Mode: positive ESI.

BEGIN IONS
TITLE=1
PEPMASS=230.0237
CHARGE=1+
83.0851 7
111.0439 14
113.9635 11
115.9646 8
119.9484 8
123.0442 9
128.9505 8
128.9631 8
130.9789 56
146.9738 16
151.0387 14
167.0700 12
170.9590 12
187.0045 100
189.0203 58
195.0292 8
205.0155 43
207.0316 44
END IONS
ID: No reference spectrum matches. No formula scored well. RT = 2.0 min

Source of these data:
Listed for the study as a whole: Aspergillaceae sp., Meruliaceae sp.
Acquired on: Q Exactive Plus
Run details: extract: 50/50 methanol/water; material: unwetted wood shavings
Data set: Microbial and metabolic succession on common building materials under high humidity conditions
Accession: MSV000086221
